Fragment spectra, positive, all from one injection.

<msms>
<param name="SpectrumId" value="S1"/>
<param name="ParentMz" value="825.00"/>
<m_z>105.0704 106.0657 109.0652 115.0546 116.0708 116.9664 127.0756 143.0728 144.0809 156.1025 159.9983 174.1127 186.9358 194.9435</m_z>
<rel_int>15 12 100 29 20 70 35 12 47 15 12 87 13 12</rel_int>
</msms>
By mass alone: 174.1127 C8H16NO3+, 156.1025 C8H14NO2+, 144.0809 C10H10N+, 127.0756 C7H11O2+, 116.0708 C5H10NO2+, 115.0546 C9H7+, 109.0652 C7H9O+, 106.0657 C7H8N+, 105.0704 C8H9+. Retention time: 4.9 min.

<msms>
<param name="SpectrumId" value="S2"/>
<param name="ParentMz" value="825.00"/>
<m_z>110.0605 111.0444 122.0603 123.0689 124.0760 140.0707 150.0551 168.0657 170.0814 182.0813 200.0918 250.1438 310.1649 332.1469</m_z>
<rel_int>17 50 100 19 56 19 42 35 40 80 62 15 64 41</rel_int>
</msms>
By mass alone: 170.0814 C8H12NO3+, 168.0657 C8H10NO3+, 140.0707 C7H10NO2+, 124.0760 C7H10NO+, 122.0603 C7H8NO+, 111.0444 C6H7O2+, 110.0605 C6H8NO+. Retention time: 4.9 min.

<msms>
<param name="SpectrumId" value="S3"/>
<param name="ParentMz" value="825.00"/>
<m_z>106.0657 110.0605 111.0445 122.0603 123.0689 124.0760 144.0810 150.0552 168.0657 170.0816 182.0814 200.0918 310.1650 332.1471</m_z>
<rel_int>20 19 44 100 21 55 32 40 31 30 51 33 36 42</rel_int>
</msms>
By mass alone: 170.0816 C8H12NO3+, 168.0657 C8H10NO3+, 144.0810 C10H10N+, 124.0760 C7H10NO+, 122.0603 C7H8NO+, 111.0445 C6H7O2+, 110.0605 C6H8NO+, 106.0657 C7H8N+. Retention time: 4.8 min.

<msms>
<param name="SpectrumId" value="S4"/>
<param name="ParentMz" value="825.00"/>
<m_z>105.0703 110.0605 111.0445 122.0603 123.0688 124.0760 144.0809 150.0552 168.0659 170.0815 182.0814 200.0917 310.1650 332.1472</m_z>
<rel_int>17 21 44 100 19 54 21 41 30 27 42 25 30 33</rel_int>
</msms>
By mass alone: 170.0815 C8H12NO3+, 168.0659 C8H10NO3+, 144.0809 C10H10N+, 124.0760 C7H10NO+, 122.0603 C7H8NO+, 111.0445 C6H7O2+, 110.0605 C6H8NO+, 105.0703 C8H9+. Retention time: 4.9 min.

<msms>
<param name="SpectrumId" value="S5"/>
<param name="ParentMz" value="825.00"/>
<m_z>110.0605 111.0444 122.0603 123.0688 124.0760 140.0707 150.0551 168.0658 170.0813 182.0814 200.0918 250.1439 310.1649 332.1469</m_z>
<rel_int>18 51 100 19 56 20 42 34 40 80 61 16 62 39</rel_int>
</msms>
By mass alone: 170.0813 C8H12NO3+, 168.0658 C8H10NO3+, 140.0707 C7H10NO2+, 124.0760 C7H10NO+, 122.0603 C7H8NO+, 111.0444 C6H7O2+, 110.0605 C6H8NO+. Retention time: 4.9 min.

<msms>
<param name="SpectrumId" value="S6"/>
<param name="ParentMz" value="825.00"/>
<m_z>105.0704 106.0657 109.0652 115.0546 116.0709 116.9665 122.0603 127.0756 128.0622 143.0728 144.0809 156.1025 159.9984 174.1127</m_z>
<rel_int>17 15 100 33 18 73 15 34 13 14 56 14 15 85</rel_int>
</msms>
By mass alone: 174.1127 C8H16NO3+, 156.1025 C8H14NO2+, 144.0809 C10H10N+, 127.0756 C7H11O2+, 122.0603 C7H8NO+, 116.0709 C5H10NO2+, 115.0546 C9H7+, 109.0652 C7H9O+, 106.0657 C7H8N+, 105.0704 C8H9+. Retention time: 4.9 min.

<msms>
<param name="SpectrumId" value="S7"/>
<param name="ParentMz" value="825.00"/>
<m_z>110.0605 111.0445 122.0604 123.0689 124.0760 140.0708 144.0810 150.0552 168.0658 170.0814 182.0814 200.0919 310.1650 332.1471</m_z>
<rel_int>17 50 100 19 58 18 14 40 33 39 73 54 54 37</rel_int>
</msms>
By mass alone: 170.0814 C8H12NO3+, 168.0658 C8H10NO3+, 144.0810 C10H10N+, 140.0708 C7H10NO2+, 124.0760 C7H10NO+, 122.0604 C7H8NO+, 111.0445 C6H7O2+, 110.0605 C6H8NO+. Retention time: 4.9 min.

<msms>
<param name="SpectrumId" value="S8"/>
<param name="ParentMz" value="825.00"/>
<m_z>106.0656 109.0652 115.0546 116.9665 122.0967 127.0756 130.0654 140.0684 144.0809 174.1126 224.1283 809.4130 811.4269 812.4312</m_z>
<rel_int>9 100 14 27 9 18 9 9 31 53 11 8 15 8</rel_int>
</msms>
By mass alone: 174.1126 C8H16NO3+, 144.0809 C10H10N+, 130.0654 C9H8N+, 127.0756 C7H11O2+, 122.0967 C8H12N+, 115.0546 C9H7+, 109.0652 C7H9O+, 106.0656 C7H8N+. Retention time: 5.0 min.

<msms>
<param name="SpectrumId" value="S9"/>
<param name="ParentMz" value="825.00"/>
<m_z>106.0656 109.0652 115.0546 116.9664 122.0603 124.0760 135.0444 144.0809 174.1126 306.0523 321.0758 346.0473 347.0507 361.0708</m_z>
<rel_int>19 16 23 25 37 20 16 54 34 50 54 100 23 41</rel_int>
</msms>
By mass alone: 174.1126 C8H16NO3+, 144.0809 C10H10N+, 124.0760 C7H10NO+, 122.0603 C7H8NO+, 115.0546 C9H7+, 109.0652 C7H9O+, 106.0656 C7H8N+. Retention time: 4.8 min.

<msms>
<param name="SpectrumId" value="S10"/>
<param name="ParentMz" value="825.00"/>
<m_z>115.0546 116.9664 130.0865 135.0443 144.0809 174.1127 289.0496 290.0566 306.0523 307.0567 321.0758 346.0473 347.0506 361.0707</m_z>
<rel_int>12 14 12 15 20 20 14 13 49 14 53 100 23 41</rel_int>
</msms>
By mass alone: 174.1127 C8H16NO3+, 144.0809 C10H10N+, 130.0865 C6H12NO2+, 115.0546 C9H7+. Retention time: 4.8 min.

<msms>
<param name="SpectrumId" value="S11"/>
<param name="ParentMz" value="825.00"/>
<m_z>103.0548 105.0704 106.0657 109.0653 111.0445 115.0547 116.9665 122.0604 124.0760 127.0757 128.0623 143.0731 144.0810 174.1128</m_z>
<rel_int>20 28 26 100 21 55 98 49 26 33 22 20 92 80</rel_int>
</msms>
By mass alone: 174.1128 C8H16NO3+, 144.0810 C10H10N+, 127.0757 C7H11O2+, 124.0760 C7H10NO+, 122.0604 C7H8NO+, 115.0547 C9H7+, 111.0445 C6H7O2+, 109.0653 C7H9O+, 106.0657 C7H8N+, 105.0704 C8H9+, 103.0548 C8H7+. Retention time: 4.9 min.

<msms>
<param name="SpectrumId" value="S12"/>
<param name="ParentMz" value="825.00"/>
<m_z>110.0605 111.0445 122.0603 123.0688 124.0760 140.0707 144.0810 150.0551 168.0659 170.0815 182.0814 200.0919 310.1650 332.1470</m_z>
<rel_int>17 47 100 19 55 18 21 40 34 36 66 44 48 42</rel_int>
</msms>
By mass alone: 170.0815 C8H12NO3+, 168.0659 C8H10NO3+, 144.0810 C10H10N+, 140.0707 C7H10NO2+, 124.0760 C7H10NO+, 122.0603 C7H8NO+, 111.0445 C6H7O2+, 110.0605 C6H8NO+. Retention time: 4.8 min.

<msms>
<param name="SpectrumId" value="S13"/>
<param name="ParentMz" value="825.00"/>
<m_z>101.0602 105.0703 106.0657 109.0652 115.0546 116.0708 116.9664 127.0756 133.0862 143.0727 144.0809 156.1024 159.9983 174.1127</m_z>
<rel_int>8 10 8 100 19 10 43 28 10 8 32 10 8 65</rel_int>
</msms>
By mass alone: 174.1127 C8H16NO3+, 156.1024 C8H14NO2+, 144.0809 C10H10N+, 133.0862 C6H13O3+, 127.0756 C7H11O2+, 116.0708 C5H10NO2+, 115.0546 C9H7+, 109.0652 C7H9O+, 106.0657 C7H8N+, 105.0703 C8H9+, 101.0602 C5H9O2+. Retention time: 5.0 min.

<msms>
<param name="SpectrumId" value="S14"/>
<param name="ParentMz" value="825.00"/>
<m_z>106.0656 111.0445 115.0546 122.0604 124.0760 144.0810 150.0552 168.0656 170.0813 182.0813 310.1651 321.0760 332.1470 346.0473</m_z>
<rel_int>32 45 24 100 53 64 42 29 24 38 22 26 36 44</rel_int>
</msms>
By mass alone: 170.0813 C8H12NO3+, 168.0656 C8H10NO3+, 144.0810 C10H10N+, 124.0760 C7H10NO+, 122.0604 C7H8NO+, 115.0546 C9H7+, 111.0445 C6H7O2+, 106.0656 C7H8N+. Retention time: 4.8 min.

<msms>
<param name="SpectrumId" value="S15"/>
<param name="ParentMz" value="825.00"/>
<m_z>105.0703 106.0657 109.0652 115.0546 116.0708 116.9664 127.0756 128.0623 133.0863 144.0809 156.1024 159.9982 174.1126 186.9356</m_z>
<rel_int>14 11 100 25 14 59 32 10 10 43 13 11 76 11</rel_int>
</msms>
By mass alone: 174.1126 C8H16NO3+, 156.1024 C8H14NO2+, 144.0809 C10H10N+, 133.0863 C6H13O3+, 127.0756 C7H11O2+, 116.0708 C5H10NO2+, 115.0546 C9H7+, 109.0652 C7H9O+, 106.0657 C7H8N+, 105.0703 C8H9+. Retention time: 4.9 min.

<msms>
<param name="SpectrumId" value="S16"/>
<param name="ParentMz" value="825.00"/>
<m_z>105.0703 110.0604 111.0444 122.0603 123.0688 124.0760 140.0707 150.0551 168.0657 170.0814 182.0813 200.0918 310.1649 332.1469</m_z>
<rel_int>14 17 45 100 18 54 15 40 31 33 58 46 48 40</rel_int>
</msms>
By mass alone: 170.0814 C8H12NO3+, 168.0657 C8H10NO3+, 140.0707 C7H10NO2+, 124.0760 C7H10NO+, 122.0603 C7H8NO+, 111.0444 C6H7O2+, 110.0604 C6H8NO+, 105.0703 C8H9+. Retention time: 4.9 min.

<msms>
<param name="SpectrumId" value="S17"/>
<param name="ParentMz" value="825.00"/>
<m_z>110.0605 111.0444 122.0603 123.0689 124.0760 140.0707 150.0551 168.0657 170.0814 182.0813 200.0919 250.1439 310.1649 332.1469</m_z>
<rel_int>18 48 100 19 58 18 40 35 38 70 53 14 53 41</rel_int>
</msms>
By mass alone: 170.0814 C8H12NO3+, 168.0657 C8H10NO3+, 140.0707 C7H10NO2+, 124.0760 C7H10NO+, 122.0603 C7H8NO+, 111.0444 C6H7O2+, 110.0605 C6H8NO+. Retention time: 4.9 min.

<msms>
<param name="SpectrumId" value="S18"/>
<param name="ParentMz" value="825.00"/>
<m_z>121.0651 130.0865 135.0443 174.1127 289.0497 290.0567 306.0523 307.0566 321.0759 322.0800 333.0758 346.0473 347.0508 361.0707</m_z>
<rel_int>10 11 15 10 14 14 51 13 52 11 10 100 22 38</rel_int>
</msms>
By mass alone: 174.1127 C8H16NO3+, 130.0865 C6H12NO2+, 121.0651 C8H9O+. Retention time: 4.8 min.

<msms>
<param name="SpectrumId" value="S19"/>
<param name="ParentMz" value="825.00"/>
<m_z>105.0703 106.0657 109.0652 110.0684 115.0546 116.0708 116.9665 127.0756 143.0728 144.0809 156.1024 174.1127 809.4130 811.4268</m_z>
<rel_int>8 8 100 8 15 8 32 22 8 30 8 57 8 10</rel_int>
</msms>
By mass alone: 174.1127 C8H16NO3+, 156.1024 C8H14NO2+, 144.0809 C10H10N+, 127.0756 C7H11O2+, 116.0708 C5H10NO2+, 115.0546 C9H7+, 109.0652 C7H9O+, 106.0657 C7H8N+, 105.0703 C8H9+. Retention time: 5.0 min.

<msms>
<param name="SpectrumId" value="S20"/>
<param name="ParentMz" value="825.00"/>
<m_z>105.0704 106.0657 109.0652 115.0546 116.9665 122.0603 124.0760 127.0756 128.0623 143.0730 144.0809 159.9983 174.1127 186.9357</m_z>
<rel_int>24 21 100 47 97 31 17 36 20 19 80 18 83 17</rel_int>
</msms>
By mass alone: 174.1127 C8H16NO3+, 144.0809 C10H10N+, 127.0756 C7H11O2+, 124.0760 C7H10NO+, 122.0603 C7H8NO+, 115.0546 C9H7+, 109.0652 C7H9O+, 106.0657 C7H8N+, 105.0704 C8H9+. Retention time: 4.9 min.

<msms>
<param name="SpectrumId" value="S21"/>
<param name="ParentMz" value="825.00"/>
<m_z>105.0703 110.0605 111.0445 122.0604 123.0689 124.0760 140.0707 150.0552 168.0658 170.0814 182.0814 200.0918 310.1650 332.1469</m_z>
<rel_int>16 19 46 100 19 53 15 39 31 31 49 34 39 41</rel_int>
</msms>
By mass alone: 170.0814 C8H12NO3+, 168.0658 C8H10NO3+, 140.0707 C7H10NO2+, 124.0760 C7H10NO+, 122.0604 C7H8NO+, 111.0445 C6H7O2+, 110.0605 C6H8NO+, 105.0703 C8H9+. Retention time: 4.9 min.

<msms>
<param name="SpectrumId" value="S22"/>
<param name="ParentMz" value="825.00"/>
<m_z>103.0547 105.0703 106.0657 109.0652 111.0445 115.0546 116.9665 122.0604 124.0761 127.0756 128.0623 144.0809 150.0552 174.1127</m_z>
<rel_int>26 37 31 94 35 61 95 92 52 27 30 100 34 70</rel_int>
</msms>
By mass alone: 174.1127 C8H16NO3+, 144.0809 C10H10N+, 127.0756 C7H11O2+, 124.0761 C7H10NO+, 122.0604 C7H8NO+, 115.0546 C9H7+, 111.0445 C6H7O2+, 109.0652 C7H9O+, 106.0657 C7H8N+, 105.0703 C8H9+, 103.0547 C8H7+. Retention time: 4.9 min.

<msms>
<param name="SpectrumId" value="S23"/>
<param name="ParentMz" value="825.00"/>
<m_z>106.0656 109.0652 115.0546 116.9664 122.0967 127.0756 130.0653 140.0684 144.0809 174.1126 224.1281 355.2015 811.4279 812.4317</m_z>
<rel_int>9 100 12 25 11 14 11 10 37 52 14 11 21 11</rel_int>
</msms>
By mass alone: 174.1126 C8H16NO3+, 144.0809 C10H10N+, 130.0653 C9H8N+, 127.0756 C7H11O2+, 122.0967 C8H12N+, 115.0546 C9H7+, 109.0652 C7H9O+, 106.0656 C7H8N+. Retention time: 5.0 min.

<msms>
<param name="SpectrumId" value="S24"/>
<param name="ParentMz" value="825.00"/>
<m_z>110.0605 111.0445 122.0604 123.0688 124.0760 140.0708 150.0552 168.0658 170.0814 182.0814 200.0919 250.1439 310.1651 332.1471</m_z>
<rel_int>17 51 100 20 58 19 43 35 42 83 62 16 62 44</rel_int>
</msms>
By mass alone: 170.0814 C8H12NO3+, 168.0658 C8H10NO3+, 140.0708 C7H10NO2+, 124.0760 C7H10NO+, 122.0604 C7H8NO+, 111.0445 C6H7O2+, 110.0605 C6H8NO+. Retention time: 4.9 min.

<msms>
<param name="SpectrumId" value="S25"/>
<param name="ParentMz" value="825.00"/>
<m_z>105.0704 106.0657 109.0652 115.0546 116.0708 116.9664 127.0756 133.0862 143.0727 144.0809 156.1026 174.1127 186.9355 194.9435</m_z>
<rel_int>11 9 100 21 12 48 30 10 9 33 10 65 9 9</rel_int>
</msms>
By mass alone: 174.1127 C8H16NO3+, 156.1026 C8H14NO2+, 144.0809 C10H10N+, 133.0862 C6H13O3+, 127.0756 C7H11O2+, 116.0708 C5H10NO2+, 115.0546 C9H7+, 109.0652 C7H9O+, 106.0657 C7H8N+, 105.0704 C8H9+. Retention time: 4.9 min.

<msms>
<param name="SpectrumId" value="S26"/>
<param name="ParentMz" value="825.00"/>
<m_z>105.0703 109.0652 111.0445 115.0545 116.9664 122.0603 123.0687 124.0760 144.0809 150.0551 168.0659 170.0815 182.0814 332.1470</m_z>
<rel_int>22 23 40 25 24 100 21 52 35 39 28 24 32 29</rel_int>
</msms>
By mass alone: 170.0815 C8H12NO3+, 168.0659 C8H10NO3+, 144.0809 C10H10N+, 124.0760 C7H10NO+, 122.0603 C7H8NO+, 115.0545 C9H7+, 111.0445 C6H7O2+, 109.0652 C7H9O+, 105.0703 C8H9+. Retention time: 4.9 min.

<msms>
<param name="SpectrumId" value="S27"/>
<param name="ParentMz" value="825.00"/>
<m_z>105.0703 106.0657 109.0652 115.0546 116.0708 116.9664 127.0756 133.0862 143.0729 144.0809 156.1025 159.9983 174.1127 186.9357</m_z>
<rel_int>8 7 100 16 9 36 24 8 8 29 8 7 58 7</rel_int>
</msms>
By mass alone: 174.1127 C8H16NO3+, 156.1025 C8H14NO2+, 144.0809 C10H10N+, 133.0862 C6H13O3+, 127.0756 C7H11O2+, 116.0708 C5H10NO2+, 115.0546 C9H7+, 109.0652 C7H9O+, 106.0657 C7H8N+, 105.0703 C8H9+. Retention time: 5.0 min.

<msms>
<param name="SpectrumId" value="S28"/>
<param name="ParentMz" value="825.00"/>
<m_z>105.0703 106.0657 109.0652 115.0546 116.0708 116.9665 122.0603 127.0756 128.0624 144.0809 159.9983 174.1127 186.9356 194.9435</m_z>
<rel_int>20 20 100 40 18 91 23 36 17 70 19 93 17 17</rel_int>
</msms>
By mass alone: 174.1127 C8H16NO3+, 144.0809 C10H10N+, 127.0756 C7H11O2+, 122.0603 C7H8NO+, 116.0708 C5H10NO2+, 115.0546 C9H7+, 109.0652 C7H9O+, 106.0657 C7H8N+, 105.0703 C8H9+. Retention time: 4.9 min.

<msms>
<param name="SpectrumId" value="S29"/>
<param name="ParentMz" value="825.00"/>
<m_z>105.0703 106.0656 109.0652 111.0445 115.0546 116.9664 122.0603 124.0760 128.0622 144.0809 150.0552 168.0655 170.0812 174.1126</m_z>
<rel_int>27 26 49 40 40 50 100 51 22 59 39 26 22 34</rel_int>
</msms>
By mass alone: 174.1126 C8H16NO3+, 170.0812 C8H12NO3+, 168.0655 C8H10NO3+, 144.0809 C10H10N+, 124.0760 C7H10NO+, 122.0603 C7H8NO+, 115.0546 C9H7+, 111.0445 C6H7O2+, 109.0652 C7H9O+, 106.0656 C7H8N+, 105.0703 C8H9+. Retention time: 4.9 min.

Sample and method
Acquired on: Q Exactive HF
Preparation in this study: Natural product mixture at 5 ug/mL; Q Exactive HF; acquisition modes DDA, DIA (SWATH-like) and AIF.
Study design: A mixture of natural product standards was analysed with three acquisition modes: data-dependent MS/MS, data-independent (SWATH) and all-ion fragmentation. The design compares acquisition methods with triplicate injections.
Run type: standard
Material: mixture of natural product standards
Dose: 5 ug/mL
Method: all-ion fragmentation (AIF), Q Exactive HF
Project: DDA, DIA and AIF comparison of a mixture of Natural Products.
